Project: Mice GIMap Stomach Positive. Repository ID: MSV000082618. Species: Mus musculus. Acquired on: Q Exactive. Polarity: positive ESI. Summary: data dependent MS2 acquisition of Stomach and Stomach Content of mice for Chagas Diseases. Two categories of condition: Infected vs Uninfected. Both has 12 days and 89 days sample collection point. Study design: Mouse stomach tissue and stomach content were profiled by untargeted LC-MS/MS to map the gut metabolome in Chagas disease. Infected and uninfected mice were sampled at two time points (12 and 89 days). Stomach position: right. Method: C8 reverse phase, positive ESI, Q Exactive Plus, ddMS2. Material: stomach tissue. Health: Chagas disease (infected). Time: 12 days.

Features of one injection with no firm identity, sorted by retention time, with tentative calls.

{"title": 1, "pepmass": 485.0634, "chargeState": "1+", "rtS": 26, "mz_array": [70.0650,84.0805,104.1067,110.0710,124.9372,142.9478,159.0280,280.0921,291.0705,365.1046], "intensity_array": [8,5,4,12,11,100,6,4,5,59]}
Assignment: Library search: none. No confident formula. By mass alone: 110.0710 C5H8N3+, 70.0650 C4H8N+.

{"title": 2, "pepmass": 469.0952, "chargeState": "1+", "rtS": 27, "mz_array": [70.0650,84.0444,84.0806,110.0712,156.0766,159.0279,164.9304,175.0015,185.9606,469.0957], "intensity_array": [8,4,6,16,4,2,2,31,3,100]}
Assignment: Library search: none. No confident formula. By mass alone: 110.0712 C5H8N3+, 84.0806 C5H10N+, 70.0650 C4H8N+.

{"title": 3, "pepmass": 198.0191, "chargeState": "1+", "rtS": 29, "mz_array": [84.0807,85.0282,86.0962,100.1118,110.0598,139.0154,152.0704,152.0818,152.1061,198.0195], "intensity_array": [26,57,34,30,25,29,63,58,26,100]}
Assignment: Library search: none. No confident formula.
